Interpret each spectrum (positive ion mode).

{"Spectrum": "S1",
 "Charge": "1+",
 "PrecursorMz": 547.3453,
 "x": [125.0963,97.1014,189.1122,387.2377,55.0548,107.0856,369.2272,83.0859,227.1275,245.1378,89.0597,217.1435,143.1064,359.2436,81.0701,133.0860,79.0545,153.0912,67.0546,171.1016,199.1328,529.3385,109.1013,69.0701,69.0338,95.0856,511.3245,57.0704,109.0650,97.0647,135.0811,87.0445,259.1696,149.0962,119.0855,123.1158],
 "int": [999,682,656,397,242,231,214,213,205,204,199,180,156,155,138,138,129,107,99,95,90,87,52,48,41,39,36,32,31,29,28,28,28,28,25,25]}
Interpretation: Ion C28H51O10+, likely [M+H]+ of C28H50O10; structure open. Eluted at 5.3 min.
Annotated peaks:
  529.3385: C28H49O9+ (loss of H2O)
  387.2377: C20H35O7+ (loss of C8H16O3)
  369.2272: C20H33O6+ (loss of C8H18O4)
  359.2436: C19H35O6+ (loss of C9H16O4)
  245.1378: C12H21O5+
  227.1275: C12H19O4+
  217.1435: C11H21O4+
  199.1328: C11H19O3+
  189.1122: C9H17O4+
  171.1016: C9H15O3+
  153.0912: C9H13O2+
  143.1064: C8H15O2+
  133.0860: C6H13O3+
  125.0963: C8H13O+
  109.1013: C8H13+
  107.0856: C8H11+
  97.1014: C7H13+
  89.0597: C4H9O2+
  83.0859: C6H11+
  81.0701: C6H9+
  79.0545: C6H7+
  69.0701: C5H9+
  69.0338: C4H5O+
  67.0546: C5H7+
  55.0548: C4H7+

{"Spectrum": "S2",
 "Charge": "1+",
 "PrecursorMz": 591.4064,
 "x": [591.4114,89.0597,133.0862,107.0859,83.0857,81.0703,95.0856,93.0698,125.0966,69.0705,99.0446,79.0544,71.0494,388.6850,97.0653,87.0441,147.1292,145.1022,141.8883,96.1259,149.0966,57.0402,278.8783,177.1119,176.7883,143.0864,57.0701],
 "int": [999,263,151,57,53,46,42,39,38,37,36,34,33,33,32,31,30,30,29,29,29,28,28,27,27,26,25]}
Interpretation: Tentatively CCCCCCCCCCCOCCOCCOCCOCCOCCOCCOCCOCCOCCO or a related isomer (C29H60O10, [M+Na]+). This ion alone may not settle the call. Eluted at 5.4 min.
Annotated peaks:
  591.4114: C29H60NaO10+ (precursor)
  177.1119: C8H17O4+
  149.0966: C10H13O+
  145.1022: C11H13+
  143.0864: C11H11+
  133.0862: C6H13O3+
  125.0966: C8H13O+
  107.0859: C8H11+
  99.0446: C5H7O2+
  97.0653: C6H9O+
  95.0856: C7H11+
  93.0698: C7H9+
  89.0597: C4H9O2+
  87.0441: C4H7O2+
  83.0857: C6H11+
  81.0703: C6H9+
  79.0544: C6H7+
  71.0494: C4H7O+
  69.0705: C5H9+
  57.0701: C4H9+

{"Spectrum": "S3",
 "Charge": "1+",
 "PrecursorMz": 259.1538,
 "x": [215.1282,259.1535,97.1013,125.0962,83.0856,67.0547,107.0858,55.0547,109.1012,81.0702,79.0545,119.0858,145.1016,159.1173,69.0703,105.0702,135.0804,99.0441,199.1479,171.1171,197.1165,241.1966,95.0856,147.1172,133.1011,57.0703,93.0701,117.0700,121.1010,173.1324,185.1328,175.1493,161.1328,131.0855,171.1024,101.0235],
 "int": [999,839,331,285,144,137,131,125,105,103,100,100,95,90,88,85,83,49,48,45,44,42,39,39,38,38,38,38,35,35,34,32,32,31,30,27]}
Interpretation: Best ion formula, uncertain: C13H23O5+. Eluted at 5.4 min.
Candidates, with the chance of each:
  9-[2-(2-hydroxyethoxy)ethoxy]-9-oxononanoic acid, O=C(O)CCCCCCCC(=O)OCCOCCO as [M+H-H2O]+ (0.09)
  bis(2-hydroxyethyl) nonanedioate, O=C(CCCCCCCC(=O)OCCO)OCCO as [M+H-H2O]+ (0.07)
  1,4,7-trioxacyclohexadecane-8,16-dione, O=C1CCCCCCCC(=O)OCCOCCO1 as [M+H]+ (0.04)
  other (0.80)
Annotated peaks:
  259.1535: C13H23O5+ (precursor)
  215.1282: C11H19O4+ (loss of C2H4O)
  159.1173: C12H15+ (loss of CH8O5)
  145.1016: C11H13+ (loss of C2H10O5)
  135.0804: C9H11O+ (loss of C4H12O4)
  125.0962: C8H13O+ (loss of C5H10O4)
  119.0858: C9H11+ (loss of C4H12O5)
  109.1012: C8H13+ (loss of C5H10O5)
  107.0858: C8H11+ (loss of C5H12O5)
  105.0702: C8H9+ (loss of C5H14O5)
  99.0441: C5H7O2+ (loss of C8H16O3)
  97.1013: C7H13+ (loss of C6H10O5)
  83.0856: C6H11+ (loss of C7H12O5)
  81.0702: C6H9+ (loss of C7H14O5)
  79.0545: C6H7+ (loss of C7H16O5)
  69.0703: C5H9+ (loss of C8H14O5)
  67.0547: C5H7+ (loss of C8H16O5)
  55.0547: C4H7+

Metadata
Sample origin: Homo sapiens
Instrument: Q Exactive
Preparation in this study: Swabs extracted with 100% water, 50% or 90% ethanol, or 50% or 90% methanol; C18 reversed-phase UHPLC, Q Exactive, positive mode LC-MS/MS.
Method: C18 RP-UHPLC Q Exactive positive
Extract: 50% methanol
Material: feces
Swab type: S3
Project: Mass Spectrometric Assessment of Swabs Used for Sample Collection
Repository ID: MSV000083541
